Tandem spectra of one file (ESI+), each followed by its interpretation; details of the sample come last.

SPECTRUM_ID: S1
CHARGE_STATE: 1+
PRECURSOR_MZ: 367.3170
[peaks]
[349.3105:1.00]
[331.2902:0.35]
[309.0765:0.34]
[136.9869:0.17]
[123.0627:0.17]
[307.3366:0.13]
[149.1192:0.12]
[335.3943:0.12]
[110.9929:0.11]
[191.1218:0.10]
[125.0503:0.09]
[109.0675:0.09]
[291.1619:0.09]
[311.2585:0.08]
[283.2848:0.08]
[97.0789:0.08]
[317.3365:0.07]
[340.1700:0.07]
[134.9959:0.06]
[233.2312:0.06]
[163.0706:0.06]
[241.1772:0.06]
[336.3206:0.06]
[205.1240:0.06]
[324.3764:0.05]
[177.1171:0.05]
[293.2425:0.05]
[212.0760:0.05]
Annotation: Tentative composition C21H44NaO3+. This ion alone may not settle the call. Eluted at 2172 s.

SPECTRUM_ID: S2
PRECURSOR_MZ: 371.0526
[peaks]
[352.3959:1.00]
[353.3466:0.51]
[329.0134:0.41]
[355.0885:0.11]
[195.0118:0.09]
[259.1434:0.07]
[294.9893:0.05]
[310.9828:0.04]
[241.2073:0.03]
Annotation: Reads as metal adduct ion. This scan alone may not settle the call. Eluted at 2177 s.

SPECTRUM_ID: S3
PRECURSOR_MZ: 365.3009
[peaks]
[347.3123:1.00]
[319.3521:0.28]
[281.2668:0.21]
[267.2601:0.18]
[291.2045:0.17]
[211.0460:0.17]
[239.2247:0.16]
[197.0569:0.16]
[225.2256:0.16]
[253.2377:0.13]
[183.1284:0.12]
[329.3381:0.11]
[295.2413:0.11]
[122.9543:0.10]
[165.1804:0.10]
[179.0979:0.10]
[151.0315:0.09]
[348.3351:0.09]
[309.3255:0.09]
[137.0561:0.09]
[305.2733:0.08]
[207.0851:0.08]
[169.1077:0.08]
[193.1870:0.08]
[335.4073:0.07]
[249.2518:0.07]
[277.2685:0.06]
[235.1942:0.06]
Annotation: Tentative composition C21H42NaO3+. This ion alone may not settle the call. Some main peaks are unassigned, so the spectrum may be mixed. Eluted at 2178 s.

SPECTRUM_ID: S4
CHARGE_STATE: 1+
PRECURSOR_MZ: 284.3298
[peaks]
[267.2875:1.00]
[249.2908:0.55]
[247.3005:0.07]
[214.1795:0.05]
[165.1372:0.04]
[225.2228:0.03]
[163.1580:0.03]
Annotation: Tentative composition C19H42N+. Some main peaks are unassigned, so the spectrum may be mixed. Eluted at 2187 s.

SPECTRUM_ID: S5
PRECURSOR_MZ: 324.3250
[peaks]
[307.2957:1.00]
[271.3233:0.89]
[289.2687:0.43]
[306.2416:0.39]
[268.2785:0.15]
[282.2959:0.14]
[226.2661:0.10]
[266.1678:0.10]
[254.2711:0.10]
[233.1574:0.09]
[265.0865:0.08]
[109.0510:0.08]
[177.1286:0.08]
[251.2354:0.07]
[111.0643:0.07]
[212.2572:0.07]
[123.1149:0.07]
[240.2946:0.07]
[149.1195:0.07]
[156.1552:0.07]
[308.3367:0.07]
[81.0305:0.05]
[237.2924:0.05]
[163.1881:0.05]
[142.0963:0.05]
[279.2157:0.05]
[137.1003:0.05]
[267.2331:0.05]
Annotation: Tentative composition C21H42NO+. This scan alone may not settle the call. Eluted at 2188 s.

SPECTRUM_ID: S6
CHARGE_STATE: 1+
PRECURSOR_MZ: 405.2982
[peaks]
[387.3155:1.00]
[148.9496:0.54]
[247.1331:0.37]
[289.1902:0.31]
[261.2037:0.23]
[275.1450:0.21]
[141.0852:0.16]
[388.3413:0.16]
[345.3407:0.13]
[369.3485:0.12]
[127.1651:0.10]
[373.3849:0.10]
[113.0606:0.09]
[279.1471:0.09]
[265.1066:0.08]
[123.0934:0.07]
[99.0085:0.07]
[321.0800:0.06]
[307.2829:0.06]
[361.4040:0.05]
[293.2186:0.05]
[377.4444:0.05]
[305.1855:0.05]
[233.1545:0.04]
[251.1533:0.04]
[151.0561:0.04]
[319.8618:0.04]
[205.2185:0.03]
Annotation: Tentative composition C25H41O4+. This scan alone may not settle the call. Some main peaks are unassigned, so the spectrum may be mixed. Eluted at 2189 s.

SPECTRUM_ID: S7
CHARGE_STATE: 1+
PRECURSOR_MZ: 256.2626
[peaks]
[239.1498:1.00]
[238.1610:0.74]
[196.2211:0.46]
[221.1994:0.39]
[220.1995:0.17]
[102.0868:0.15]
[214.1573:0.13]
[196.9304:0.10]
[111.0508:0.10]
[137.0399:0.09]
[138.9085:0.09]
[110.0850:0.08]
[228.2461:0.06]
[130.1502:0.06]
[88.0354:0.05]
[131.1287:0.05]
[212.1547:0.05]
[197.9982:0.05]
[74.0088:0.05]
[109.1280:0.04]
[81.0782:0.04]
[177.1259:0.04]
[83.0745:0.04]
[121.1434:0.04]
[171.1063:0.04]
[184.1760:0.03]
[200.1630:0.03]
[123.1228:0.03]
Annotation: Tentative composition C16H34NO+. This scan alone may not settle the call. Some main peaks are unassigned, so the spectrum may be mixed. Eluted at 2193 s.

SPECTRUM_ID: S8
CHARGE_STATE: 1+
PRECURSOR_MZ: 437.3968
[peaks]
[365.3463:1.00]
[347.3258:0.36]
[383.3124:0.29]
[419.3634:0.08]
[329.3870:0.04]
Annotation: Tentative composition C28H53O3+. This scan alone may not settle the call. Some main peaks are unassigned, so the spectrum may be mixed. Eluted at 2196 s.

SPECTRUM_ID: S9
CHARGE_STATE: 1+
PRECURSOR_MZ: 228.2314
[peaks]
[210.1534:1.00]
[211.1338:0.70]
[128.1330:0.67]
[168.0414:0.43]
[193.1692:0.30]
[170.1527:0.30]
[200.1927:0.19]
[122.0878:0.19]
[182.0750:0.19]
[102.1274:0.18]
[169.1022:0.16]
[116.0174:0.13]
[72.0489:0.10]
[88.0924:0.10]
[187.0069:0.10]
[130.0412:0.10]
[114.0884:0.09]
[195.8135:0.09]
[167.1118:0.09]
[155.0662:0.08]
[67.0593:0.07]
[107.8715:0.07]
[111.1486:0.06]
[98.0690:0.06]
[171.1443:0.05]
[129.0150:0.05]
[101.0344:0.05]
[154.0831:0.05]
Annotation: Tentative composition C14H30NO+. Possibly formed in the source. Some main peaks are unassigned, so the spectrum may be mixed. Eluted at 2202 s.

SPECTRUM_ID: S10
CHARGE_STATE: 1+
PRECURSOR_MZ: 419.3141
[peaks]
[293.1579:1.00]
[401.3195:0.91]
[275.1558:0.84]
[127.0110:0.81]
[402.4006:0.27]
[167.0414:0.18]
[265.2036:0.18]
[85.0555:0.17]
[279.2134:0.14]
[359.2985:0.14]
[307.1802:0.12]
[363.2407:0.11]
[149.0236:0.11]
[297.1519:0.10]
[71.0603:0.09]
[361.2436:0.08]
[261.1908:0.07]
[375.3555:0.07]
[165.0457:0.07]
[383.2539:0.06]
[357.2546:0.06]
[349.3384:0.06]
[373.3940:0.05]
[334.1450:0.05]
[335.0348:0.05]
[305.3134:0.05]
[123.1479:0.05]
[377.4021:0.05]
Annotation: Tentative composition C26H43O4+. This scan alone may not settle the call. Some main peaks are unassigned, so the spectrum may be mixed. Eluted at 2206 s.

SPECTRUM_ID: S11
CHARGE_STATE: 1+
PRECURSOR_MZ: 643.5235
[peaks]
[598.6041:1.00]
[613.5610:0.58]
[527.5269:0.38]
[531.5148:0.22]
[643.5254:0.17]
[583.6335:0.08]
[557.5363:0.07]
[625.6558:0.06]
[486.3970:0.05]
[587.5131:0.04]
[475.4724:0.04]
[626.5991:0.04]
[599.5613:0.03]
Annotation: Reads as inorganic or metal-containing ion. Eluted at 2207 s.

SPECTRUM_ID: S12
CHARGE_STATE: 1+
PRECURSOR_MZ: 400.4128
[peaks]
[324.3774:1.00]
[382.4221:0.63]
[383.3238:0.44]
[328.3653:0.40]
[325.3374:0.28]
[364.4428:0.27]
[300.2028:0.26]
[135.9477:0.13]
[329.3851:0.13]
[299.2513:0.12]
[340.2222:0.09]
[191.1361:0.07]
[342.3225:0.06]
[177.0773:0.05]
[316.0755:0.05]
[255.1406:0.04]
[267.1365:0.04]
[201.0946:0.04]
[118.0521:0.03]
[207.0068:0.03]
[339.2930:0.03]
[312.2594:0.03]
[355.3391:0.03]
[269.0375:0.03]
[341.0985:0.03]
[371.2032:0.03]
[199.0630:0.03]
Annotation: Tentative composition C25H54NO2+. Eluted at 2217 s.

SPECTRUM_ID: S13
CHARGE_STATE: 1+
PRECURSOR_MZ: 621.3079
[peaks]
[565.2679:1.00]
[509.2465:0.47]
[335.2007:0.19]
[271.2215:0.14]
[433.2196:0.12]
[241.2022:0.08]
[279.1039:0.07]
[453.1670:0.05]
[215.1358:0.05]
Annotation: Ion formula C33H51O7P2+; adduct and structure open. This scan alone may not settle the call. Eluted at 2224 s.

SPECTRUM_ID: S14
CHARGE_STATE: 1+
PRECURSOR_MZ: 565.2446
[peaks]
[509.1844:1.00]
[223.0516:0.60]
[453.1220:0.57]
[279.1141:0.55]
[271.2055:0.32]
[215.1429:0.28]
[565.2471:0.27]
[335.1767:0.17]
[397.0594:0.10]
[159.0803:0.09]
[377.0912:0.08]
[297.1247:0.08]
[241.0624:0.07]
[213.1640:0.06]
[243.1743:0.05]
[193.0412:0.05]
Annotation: Tentative composition C29H43O7P2+. Eluted at 2228 s.
Peaks:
159.0803 = C11H11O+
213.1640 = C16H21+
215.1429 = C15H19O+
223.0516 = C11H12O3P+
241.0624 = C11H14O4P+
243.1743 = C17H23O+
271.2055 = C19H27O+
279.1141 = C15H20O3P+
297.1247 = C15H22O4P+
335.1767 = C19H28O3P+
377.0912 = C15H23O7P2+
397.0594 = C17H19O7P2+
453.1220 = C21H27O7P2+
509.1844 = C25H35O7P2+ (loss of C4H8)
565.2471 = C29H43O7P2+ (precursor)

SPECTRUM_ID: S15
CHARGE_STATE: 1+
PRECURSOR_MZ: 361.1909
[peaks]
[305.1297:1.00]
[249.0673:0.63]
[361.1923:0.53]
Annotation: Tentative composition C21H30O3P+. Class: Benzene and substituted derivatives. Eluted at 2230 s.
Candidates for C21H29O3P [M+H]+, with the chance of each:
CC(C)(C)c1ccc(OP(C)(=O)Oc2ccc(C(C)(C)C)cc2)cc1 0.19
CC(C)(C)c1ccccc1OP(C)(=O)Oc1ccccc1C(C)(C)C (in silico) 0.03
something else 0.78
Peaks:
249.0673 = C13H14O3P+
305.1297 = C17H22O3P+ (loss of C4H8)
361.1923 = C21H30O3P+ (precursor)

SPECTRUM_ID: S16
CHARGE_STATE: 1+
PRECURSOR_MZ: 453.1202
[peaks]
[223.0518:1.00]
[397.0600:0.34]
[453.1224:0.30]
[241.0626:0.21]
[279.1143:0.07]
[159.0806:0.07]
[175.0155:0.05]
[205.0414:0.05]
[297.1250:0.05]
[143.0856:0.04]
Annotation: Mass differences fit C4H8 to 397.0600. Tentative formulas, best first: C21H27O7P2+, score 0.34. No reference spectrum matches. Eluted at 2243 s.

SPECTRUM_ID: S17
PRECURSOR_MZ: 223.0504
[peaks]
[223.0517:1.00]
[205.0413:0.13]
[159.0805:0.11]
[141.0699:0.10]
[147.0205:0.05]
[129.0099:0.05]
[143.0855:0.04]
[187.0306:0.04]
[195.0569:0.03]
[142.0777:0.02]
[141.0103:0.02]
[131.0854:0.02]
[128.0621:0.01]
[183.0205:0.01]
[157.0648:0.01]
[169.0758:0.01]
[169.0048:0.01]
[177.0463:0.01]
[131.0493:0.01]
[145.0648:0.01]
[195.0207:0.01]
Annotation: Mass differences fit H2O to 205.0413, CO to 195.0569, 2 H2O to 187.0306. Tentative formulas, best first: C12H12ClO2+, score 0.85. Under C12H12ClO2+: fragment formulas: 205.0413 C12H10ClO+, 195.0569 C11H12ClO+, 195.0207 C10H8ClO2+, 187.0306 C12H8Cl+, 183.0205 C9H8ClO2+, 177.0463 C11H10Cl+, 169.0048 C8H6ClO2+, 159.0805 C11H11O+, 157.0648 C11H9O+, 147.0205 C6H8ClO2+, 145.0648 C10H9O+, 143.0855 C11H11+, 141.0699 C11H9+, 141.0103 C7H6ClO+, 131.0854 C10H11+, 131.0493 C9H7O+, 129.0099 C6H6ClO+. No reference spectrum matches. Eluted at 2251 s.

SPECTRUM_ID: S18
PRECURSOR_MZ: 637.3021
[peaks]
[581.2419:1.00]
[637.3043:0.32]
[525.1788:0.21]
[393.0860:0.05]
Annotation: Mass differences fit C4H8 to 581.2419. Tentative formulas, best first: C33H49O10S+, score 0.35; C29H49O15+, score 0.32. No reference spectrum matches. Eluted at 2266 s.

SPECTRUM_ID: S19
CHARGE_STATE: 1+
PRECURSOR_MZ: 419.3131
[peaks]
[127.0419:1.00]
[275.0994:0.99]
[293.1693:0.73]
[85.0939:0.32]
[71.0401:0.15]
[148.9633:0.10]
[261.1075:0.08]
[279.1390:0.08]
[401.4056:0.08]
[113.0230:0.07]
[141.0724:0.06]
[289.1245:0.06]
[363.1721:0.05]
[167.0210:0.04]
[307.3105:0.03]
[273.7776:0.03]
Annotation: Ion formula C26H43O4+; adduct and structure open. This scan alone may not settle the call. Some main peaks are unassigned, so the spectrum may be mixed. Eluted at 2270 s.

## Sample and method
Organism: Homo sapiens
MS platform: LTQ Orbitrap Velos
Time: 7 hours
Material: Calu-3 2B4 cells
Method: lipidomics, positive mode
Treatment: icMERS-CoV infection
Dataset: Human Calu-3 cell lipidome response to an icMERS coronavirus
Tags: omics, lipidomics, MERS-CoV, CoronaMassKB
